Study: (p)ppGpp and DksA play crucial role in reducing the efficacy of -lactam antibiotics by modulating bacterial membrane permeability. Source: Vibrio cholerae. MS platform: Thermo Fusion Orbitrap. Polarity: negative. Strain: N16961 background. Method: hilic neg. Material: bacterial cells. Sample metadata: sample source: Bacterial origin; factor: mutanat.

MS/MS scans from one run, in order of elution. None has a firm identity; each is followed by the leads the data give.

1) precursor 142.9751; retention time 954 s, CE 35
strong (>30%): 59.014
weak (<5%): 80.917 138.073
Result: Ion formula probably C2H4ClO5-. This ion alone may not settle the call. The spectrum may be mixed.

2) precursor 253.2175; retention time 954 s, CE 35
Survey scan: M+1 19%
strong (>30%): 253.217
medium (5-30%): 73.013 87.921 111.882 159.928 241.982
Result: Ion formula probably C16H29O2-.

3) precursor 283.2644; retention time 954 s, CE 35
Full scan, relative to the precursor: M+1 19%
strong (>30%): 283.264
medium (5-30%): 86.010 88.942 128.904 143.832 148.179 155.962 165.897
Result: Ion formula probably C18H35O2-.

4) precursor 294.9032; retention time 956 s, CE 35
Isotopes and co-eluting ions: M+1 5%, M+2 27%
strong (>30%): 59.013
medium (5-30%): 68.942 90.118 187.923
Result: Reads as salt cluster ion (C4H6O8ClK2-). This scan alone may not settle the call.

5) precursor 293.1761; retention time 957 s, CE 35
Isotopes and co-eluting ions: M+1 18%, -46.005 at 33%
strong (>30%): 96.969 221.154 [C14H21O2- loss of C3H4O2] 236.106 [C13H16O4-•]
medium (5-30%): 53.055 56.061 143.867 149.990 150.003 150.009 220.146 [C14H20O2-•]
Result: The ion is C17H25O4-. This scan alone may not settle the call.

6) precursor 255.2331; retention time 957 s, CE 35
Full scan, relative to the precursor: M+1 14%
strong (>30%): 59.014 [C2H3O2-] 255.233 [C16H31O2- precursor]
weak (<5%): 62.907 91.099 142.153 156.990 219.866
Result: C16H31O2-; most likely C16H32O2 as [M-H]-. No structure assigned.
Candidates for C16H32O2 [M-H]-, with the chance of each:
  Tetradecyl acetate, CCCCCCCCCCCCCCOC(C)=O: 14%
  tetradecan-2-yl acetate, CCCCCCCCCCCCC(C)OC(C)=O: 4%
  tetradecan-5-yl acetate, CCCCCCCCCC(CCCC)OC(C)=O: 3%
  none of these: 79%

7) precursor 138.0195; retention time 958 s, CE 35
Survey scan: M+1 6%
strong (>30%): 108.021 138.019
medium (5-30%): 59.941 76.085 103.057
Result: C6H4NO3-; most likely C6H5NO3 as [M-H]-. No structure assigned.

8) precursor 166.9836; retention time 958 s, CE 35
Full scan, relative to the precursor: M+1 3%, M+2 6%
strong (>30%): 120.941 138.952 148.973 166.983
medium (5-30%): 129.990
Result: Likely inorganic or metal-containing ion.

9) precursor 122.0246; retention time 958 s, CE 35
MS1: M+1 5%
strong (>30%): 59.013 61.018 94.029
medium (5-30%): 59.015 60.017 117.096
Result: C6H4NO2-; most likely C6H5NO2 as [M-H]-. No structure assigned.

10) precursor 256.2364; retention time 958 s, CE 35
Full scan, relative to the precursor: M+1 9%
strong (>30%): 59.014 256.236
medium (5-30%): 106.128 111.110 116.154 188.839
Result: C16H31O2-; most likely C16H32O2 as [M-H]-. No structure assigned. The selected precursor is its M+1 isotope peak.

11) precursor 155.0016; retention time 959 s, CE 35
strong (>30%): 59.014 [C2H3O2- loss of CH4O3S]
weak (<5%): 76.970
Result: Ion formula probably C3H7O5S-. This spectrum alone may not be enough to confirm it.
Candidates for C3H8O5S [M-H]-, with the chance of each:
  LLQ, O=S(=O)(O)CC(O)CO: 45%
  2,2-dihydroxypropane-1-sulfonic acid, CC(O)(O)CS(=O)(=O)O: 3%
  none of these: 52%

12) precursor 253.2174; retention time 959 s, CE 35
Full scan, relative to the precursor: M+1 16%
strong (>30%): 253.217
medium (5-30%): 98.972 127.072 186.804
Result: The ion is C16H29O2-.

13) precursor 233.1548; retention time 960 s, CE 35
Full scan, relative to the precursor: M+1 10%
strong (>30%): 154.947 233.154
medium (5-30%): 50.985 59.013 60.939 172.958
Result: Ion formula probably C15H21O2-. Some main peaks are unassigned, so the spectrum may be mixed.

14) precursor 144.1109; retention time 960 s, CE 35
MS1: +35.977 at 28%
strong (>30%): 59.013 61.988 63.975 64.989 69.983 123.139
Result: Ion formula probably C8H15O2-. The selected precursor is its M+1 isotope peak.

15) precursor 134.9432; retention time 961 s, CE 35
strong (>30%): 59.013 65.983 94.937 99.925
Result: Likely inorganic or metal-containing ion. The spectrum may be mixed.

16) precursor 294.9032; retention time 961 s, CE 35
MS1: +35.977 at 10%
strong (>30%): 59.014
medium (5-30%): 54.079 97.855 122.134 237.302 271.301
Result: Reads as salt cluster ion (C4H6O8ClK2-). This scan alone may not settle the call.

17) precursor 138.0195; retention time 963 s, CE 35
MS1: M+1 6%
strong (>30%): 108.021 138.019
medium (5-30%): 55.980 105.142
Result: C6H4NO3-; most likely C6H5NO3 as [M-H]-. No structure assigned.

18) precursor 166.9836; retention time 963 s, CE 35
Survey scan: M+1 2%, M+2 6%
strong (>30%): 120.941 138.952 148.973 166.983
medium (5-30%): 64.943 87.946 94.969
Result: Likely inorganic or metal-containing ion. This scan alone may not settle the call.

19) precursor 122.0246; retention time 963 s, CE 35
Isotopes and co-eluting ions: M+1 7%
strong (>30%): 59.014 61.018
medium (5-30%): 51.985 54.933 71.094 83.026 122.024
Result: Ion formula probably C6H4NO2-.
